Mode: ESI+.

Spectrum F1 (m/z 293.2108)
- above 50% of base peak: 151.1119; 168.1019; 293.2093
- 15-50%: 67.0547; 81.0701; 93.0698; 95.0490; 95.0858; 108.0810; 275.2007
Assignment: Mass differences fit H2O to 275.2007. Small ions: 151.1119 C10H15O+, 95.0858 C7H11+, 95.0490 C6H7O+, 93.0698 C7H9+, 81.0701 C6H9+, 67.0547 C5H7+. Eluted at 4.7 min.

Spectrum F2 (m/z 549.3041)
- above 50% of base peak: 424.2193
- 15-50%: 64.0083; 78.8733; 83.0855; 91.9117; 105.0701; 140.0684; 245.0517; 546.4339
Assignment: Small ions: 105.0701 C8H9+, 83.0855 C6H11+. Eluted at 4.7 min.

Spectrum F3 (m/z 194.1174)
- above 50% of base peak: 135.0440 [C8H7O2+ (loss of C3H9N)]; 194.1176 [precursor]
- 15-50%: 58.0656 [C3H8N+ (loss of C8H8O2)]; 71.9522
- 4-15%: 107.0490 [C7H7O+ (loss of C4H9NO)]; 111.9683; 112.9783; 130.9890; 147.1172
- below 4%: 133.1008 [C10H13+ (loss of CH3NO2)]
Assignment: C11H16NO2+; most likely C11H16NO2 as [M]+. No structure assigned. Eluted at 4.7 min.
Ranked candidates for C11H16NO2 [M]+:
- (4-carboxyphenyl)methyl-trimethylazanium, C[N+](C)(C)Cc1ccc(C(=O)O)cc1 (48%)
- (3-carboxyphenyl)methyl-trimethylazanium, C[N+](C)(C)Cc1cccc(C(=O)O)c1 (3%)
- not listed (49%)

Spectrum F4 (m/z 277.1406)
- above 50% of base peak: 277.1410 [precursor]
- 4-15%: 81.0702 [C6H9+ (loss of C8H13NaO4)]; 93.0700 [C7H9+ (loss of C7H13NaO4)]; 107.0858 [C8H11+ (loss of C6H11NaO4)]; 121.1012 [C9H13+ (loss of C5H9NaO4)]; 135.1169 [C10H15+ (loss of C4H7NaO4)]; 231.1740
- below 4%: 79.0544 [C6H7+ (loss of C8H15NaO4)]; 95.0857 [C7H11+ (loss of C7H11NaO4)]; 119.0852 [C9H11+ (loss of C5H11NaO4)]
Assignment: C14H22NaO4+; most likely C14H22O4 as [M+Na]+. No structure assigned. Eluted at 4.8 min.

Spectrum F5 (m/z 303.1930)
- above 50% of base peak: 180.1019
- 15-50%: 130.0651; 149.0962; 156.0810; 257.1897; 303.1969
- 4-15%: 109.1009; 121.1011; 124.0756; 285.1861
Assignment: Small ions: 149.0962 C10H13O+, 124.0756 C7H10NO+, 121.1011 C9H13+, 109.1009 C8H13+. Eluted at 4.8 min.

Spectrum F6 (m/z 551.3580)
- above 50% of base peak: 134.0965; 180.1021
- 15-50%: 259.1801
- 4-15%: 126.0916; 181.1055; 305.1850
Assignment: Small ions: 134.0965 C9H12N+, 126.0916 C7H12NO+. Eluted at 4.8 min.

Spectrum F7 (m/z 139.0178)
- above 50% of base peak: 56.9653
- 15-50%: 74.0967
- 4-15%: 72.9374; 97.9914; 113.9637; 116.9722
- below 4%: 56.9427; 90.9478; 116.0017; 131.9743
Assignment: Likely inorganic or metal-containing ion. Eluted at 4.8 min.

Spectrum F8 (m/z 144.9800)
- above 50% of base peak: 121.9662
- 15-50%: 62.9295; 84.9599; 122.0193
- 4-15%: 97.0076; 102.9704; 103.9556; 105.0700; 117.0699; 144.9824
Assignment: Likely inorganic or metal-containing ion. Eluted at 4.8 min.

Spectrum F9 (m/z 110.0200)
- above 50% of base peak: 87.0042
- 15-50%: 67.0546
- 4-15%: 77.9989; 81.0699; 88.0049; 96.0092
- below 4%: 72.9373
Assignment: Not annotated. Eluted at 4.8 min.

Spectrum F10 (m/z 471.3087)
- above 50% of base peak: 471.3065 [precursor]
- 15-50%: 109.1013 [C8H13+]; 429.2619 [C24H38NaO5+ (loss of C3H6)]
- 4-15%: 93.0703 [C7H9+]; 95.0858 [C7H11+]; 107.0858 [C8H11+]; 121.1011 [C9H13+]; 147.1173 [C11H15+]; 159.1172 [C12H15+]; 430.2635
Assignment: C27H44NaO5+; most likely C27H44O5 as [M+Na]+. No structure assigned. Eluted at 4.8 min.

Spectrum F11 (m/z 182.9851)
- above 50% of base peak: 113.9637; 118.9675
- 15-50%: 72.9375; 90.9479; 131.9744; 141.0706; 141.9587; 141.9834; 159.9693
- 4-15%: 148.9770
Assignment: Likely inorganic or metal-containing ion. Eluted at 4.9 min.

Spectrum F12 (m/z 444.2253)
- above 50% of base peak: 202.0838 [C10H13NNaO2+]; 444.2271 [precursor]
- 15-50%: 130.0653 [C9H8N+]; 148.0737 [C7H11NNaO+]; 149.0963 [C10H13O+]; 315.1681 [C16H24N2NaO3+ (loss of C9H7N)]; 327.1692
- 4-15%: 81.0704 [C6H9+]; 109.1012 [C8H13+]; 133.1016 [C10H13+]
Assignment: Tentative composition C25H31N3NaO3+. This scan alone may not settle the call. Eluted at 4.9 min.

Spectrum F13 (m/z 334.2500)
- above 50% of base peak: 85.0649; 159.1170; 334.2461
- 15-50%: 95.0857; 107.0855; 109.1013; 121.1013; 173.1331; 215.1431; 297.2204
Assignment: Small ions: 173.1331 C13H17+, 159.1170 C12H15+, 121.1013 C9H13+, 109.1013 C8H13+, 107.0855 C8H11+, 95.0857 C7H11+, 85.0649 C5H9O+. Candidate ion formulas, none certain: C17H37NO3P+, score 0.16. Eluted at 4.9 min.

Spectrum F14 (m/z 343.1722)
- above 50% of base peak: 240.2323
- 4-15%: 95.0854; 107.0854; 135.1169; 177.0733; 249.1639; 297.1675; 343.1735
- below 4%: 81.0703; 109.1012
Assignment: Small ions: 135.1169 C10H15+, 107.0854 C8H11+, 95.0854 C7H11+. Eluted at 4.9 min.

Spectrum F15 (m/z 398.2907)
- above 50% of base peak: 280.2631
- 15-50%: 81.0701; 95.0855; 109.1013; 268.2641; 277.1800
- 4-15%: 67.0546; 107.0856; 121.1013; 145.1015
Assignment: Candidate ion formulas, none certain: C22H40NO5+, score 0.58. Under C22H40NO5+: fragments: 280.2631 C18H34NO+, 268.2641 C17H34NO+, 145.1015 C11H13+, 121.1013 C9H13+, 109.1013 C8H13+, 107.0856 C8H11+, 95.0855 C7H11+, 81.0701 C6H9+, 67.0546 C5H7+. Eluted at 4.9 min.

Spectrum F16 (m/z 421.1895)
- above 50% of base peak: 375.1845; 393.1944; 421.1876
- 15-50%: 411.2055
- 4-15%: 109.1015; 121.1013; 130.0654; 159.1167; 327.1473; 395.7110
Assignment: Mass differences fit CO to 393.1944, CH2O2 to 375.1845. Small ions: 159.1167 C12H15+, 130.0654 C9H8N+, 121.1013 C9H13+, 109.1015 C8H13+. Candidate ion formulas, none certain: C20H29N4O4S+, score 0.48. Eluted at 4.9 min.

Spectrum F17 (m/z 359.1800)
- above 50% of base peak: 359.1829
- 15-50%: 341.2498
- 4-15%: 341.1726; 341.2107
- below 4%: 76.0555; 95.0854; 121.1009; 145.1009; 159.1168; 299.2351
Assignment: Small ions: 159.1168 C12H15+, 145.1009 C11H13+, 121.1009 C9H13+, 95.0854 C7H11+. Eluted at 4.9 min.

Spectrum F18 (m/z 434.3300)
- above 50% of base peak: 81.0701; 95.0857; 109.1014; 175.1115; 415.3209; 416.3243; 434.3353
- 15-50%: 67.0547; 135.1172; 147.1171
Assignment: Small ions: 147.1171 C11H15+, 135.1172 C10H15+, 109.1014 C8H13+, 95.0857 C7H11+, 81.0701 C6H9+, 67.0547 C5H7+. Eluted at 5.0 min.

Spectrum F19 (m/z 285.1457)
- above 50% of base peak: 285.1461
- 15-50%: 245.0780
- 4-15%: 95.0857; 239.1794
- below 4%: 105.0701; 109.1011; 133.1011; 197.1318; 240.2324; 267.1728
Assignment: Composition C16H22NaO3+; not identified further. Another ion of the same compound would help confirm this. Eluted at 5.0 min.

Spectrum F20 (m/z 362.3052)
- above 50% of base peak: 91.0543 [C7H7+]; 362.3056 [precursor]
- 15-50%: 58.0656 [C3H8N+]; 270.2425 [C16H32NO2+ (loss of C7H8)]
- below 4%: 92.0576; 271.2461
Assignment: [M]+ of C23H40NO2; probably C[N+](C)(CCCCCCCCCCCCCC(=O)O)Cc1ccccc1 or a near isomer. Class: Benzene and substituted derivatives. Eluted at 5.0 min.
Ranked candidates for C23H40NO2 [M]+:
- C[N+](C)(CCCCCCCCCCCCCC(=O)O)Cc1ccccc1 (77%)
- not listed (23%)

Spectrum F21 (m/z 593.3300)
- above 50% of base peak: 180.1020 [C10H14NO2+]
- 15-50%: 136.1121 [C9H14N+]; 347.1598 [C18H23N2O5+]
- 4-15%: 124.0760 [C7H10NO+]; 181.1053; 259.1805 [C16H23N2O+]; 299.1743 [C15H25NO5+•]; 300.1819 [C15H26NO5+]; 301.1530; 303.1686
Assignment: Tentatively Urobilinogen, CCC1=C(C)C(Cc2[nH]c(Cc3[nH]c(CC4NC(=O)C(C)=C4CC)c(C)c3CCC(=O)O)c(CCC(=O)O)c2C)NC1=O (C33H44N4O6, [M+H]+). Class: Tetrapyrroles and derivatives. Eluted at 5.0 min.
Ranked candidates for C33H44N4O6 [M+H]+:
- Urobilinogen, CCC1=C(C)C(Cc2[nH]c(Cc3[nH]c(CC4NC(=O)C(C)=C4CC)c(C)c3CCC(=O)O)c(CCC(=O)O)c2C)NC1=O (61%)
- CCC1=C(C)C(Cc2[nH]c(Cc3[nH]c(CC4NC(=O)C(CC)=C4C)c(C)c3CCC(=O)O)c(CCC(=O)O)c2C)NC1=O (8%)
- not listed (31%)

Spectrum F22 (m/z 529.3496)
- above 50% of base peak: 529.3517 [precursor]
- 15-50%: 137.0599 [C8H9O2+]
- 4-15%: 191.1037 [C10H16NaO2+]; 361.2355 [C20H34NaO4+ (loss of C10H16O2)]; 377.2296 [C20H34NaO5+ (loss of C10H16O)]
- below 4%: 98.0893; 378.7439; 439.5360; 511.3382 [C30H48NaO5+ (loss of H2O)]
Assignment: Tentative composition C30H50NaO6+. Eluted at 5.0 min.

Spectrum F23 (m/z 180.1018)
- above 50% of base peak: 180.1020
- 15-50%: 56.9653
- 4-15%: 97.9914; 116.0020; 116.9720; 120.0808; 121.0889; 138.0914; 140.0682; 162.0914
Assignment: Composition C10H14NO2+; not identified further. Eluted at 5.0 min.

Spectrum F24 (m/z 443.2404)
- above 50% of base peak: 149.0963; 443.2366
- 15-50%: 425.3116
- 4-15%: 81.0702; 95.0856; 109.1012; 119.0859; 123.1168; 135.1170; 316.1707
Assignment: Small ions: 149.0963 C10H13O+, 135.1170 C10H15+, 123.1168 C9H15+, 119.0859 C9H11+, 109.1012 C8H13+, 95.0856 C7H11+, 81.0702 C6H9+. Eluted at 5.1 min.

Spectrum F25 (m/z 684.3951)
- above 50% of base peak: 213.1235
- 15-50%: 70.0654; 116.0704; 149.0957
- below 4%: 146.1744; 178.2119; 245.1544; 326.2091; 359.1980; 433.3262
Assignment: Small ions: 116.0704 C5H10NO2+, 70.0654 C4H8N+. Often a marker: 70.0654 (proline immonium); isomers are possible. Eluted at 5.1 min.

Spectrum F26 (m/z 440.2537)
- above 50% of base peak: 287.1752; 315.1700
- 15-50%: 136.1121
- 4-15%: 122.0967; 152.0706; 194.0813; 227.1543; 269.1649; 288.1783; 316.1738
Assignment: Candidate ion formulas, none certain: C25H34N3O4+, score 0.86; C21H40NNaO5P+, score 0.10. The first would be C25H33N3O4 as [M+H]+. Under C25H34N3O4+: fragments: 315.1700 C18H23N2O3+, 287.1752 C17H23N2O2+, 269.1649 C17H21N2O+, 227.1543 C15H19N2+, 194.0813 C10H12NO3+, 152.0706 C8H10NO2+, 136.1121 C9H14N+, 122.0967 C8H12N+. Eluted at 5.1 min.

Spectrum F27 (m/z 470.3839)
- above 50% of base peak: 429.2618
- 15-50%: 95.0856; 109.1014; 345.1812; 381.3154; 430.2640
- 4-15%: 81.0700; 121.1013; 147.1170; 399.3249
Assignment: Composition C27H52NO5+; not identified further. This scan alone may not settle the call. Some main peaks are unassigned, so the spectrum may be mixed. Eluted at 5.1 min.

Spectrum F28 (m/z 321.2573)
- above 50% of base peak: 321.2577 [precursor]
- 4-15%: 81.0701 [C6H9+]; 95.0856 [C7H11+]; 105.0699 [C8H9+]; 145.1012 [C11H13+ (loss of C13H20)]; 159.1170 [C12H15+ (loss of C12H18)]; 173.1326 [C13H17+ (loss of C11H16)]; 211.1482 [C16H19+ (loss of C8H14)]; 225.1639 [C17H21+ (loss of C7H12)]; 265.1948 [C20H25+ (loss of C4H8)]
Assignment: Tentative composition C24H33+. This scan alone may not settle the call. Eluted at 5.1 min.
Ranked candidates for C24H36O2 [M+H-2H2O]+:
- CC12CCC(O)CC1=CC(O)C1C2CCC2(C)C(C3=CCCC3)CCC12 (26%)
- CC#CC(C)(O)C1CCC2C3CC=C4CC(O)CCC4(C)C3CCC21C (5%)
- CC12CCC(C3=CCCC3)CC1=CC(O)C1C2CCC2(C)C(O)CCC12 (5%)
- C=CCC1(O)CC2C3CC=C4CC(O)CCC4(C)C3CCC2(C)C1=CC (3%)
- not listed (61%)

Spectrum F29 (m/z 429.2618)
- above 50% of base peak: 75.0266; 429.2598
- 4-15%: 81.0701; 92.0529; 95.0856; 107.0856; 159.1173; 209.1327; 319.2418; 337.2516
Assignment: Composition C24H38NaO5+; not identified further. This scan alone may not settle the call. Eluted at 5.1 min.

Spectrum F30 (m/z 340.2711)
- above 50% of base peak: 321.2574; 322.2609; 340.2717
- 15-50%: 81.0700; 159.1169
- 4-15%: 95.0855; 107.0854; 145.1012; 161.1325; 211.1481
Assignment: Composition C24H35O+; not identified further. What was isolated is the M+1 isotope of that ion. Eluted at 5.1 min.

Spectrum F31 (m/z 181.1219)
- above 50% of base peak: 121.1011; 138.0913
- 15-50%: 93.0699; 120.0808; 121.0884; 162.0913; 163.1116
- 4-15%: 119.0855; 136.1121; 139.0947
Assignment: Mass differences fit H2O to 163.1116, C2H4O2 to 121.1011. Small ions: 138.0913 C8H12NO+, 136.1121 C9H14N+, 121.1011 C9H13+, 120.0808 C8H10N+, 119.0855 C9H11+, 93.0699 C7H9+. Often a marker: 120.0808 (phenylalanine immonium); isomers are possible. Eluted at 5.1 min.

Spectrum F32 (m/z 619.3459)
- above 50% of base peak: 202.0838 [C10H13NNaO2+]; 315.1674
- 15-50%: 148.0732 [C7H11NNaO+]; 327.1678
- 4-15%: 203.0874; 316.1709
- below 4%: 184.0733; 328.1707; 619.3475 [precursor]
Assignment: [M+Na]+ of C33H48N4O6, probably Stercobilinogen, CCC1C(=O)NC(Cc2[nH]c(Cc3[nH]c(CC4NC(=O)C(C)C4CC)c(C)c3CCC(=O)O)c(CCC(=O)O)c2C)C1C. Eluted at 5.1 min.
Ranked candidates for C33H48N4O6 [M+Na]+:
- Stercobilinogen, CCC1C(=O)NC(Cc2[nH]c(Cc3[nH]c(CC4NC(=O)C(C)C4CC)c(C)c3CCC(=O)O)c(CCC(=O)O)c2C)C1C (77%)
- not listed (23%)

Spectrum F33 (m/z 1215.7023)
- above 50% of base peak: 202.0839; 315.1675
- 15-50%: 148.0732 [C7H11NNaO+]; 327.1678
- 4-15%: 203.0873; 316.1708; 619.3464
- below 4%: 184.0735
Assignment: Tentative composition C66H96N8NaO12+. Class: Tetrapyrroles and derivatives. Eluted at 5.2 min.
Ranked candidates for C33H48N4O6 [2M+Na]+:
- Stercobilinogen, CCC1C(=O)NC(Cc2[nH]c(Cc3[nH]c(CC4NC(=O)C(C)C4CC)c(C)c3CCC(=O)O)c(CCC(=O)O)c2C)C1C (30%)
- not listed (70%)

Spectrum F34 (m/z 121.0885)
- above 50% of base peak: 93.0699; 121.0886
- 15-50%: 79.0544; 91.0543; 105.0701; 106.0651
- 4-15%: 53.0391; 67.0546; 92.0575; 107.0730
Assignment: Small ions: 106.0651 C7H8N+, 105.0701 C8H9+, 93.0699 C7H9+, 91.0543 C7H7+, 79.0544 C6H7+, 67.0546 C5H7+, 53.0391 C4H5+. Often a marker: 91.0543 (benzyl or tropylium); isomers are possible. Eluted at 5.2 min.

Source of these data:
Sample origin: Rattus norvegicus
Acquired on: Q Exactive
Study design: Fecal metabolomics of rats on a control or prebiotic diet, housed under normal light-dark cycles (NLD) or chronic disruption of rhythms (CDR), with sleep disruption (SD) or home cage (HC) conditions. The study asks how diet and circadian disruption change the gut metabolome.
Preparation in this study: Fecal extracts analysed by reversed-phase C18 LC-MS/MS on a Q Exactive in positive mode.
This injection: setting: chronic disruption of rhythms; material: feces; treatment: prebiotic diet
Study: ONR Primary - Rat - fecal
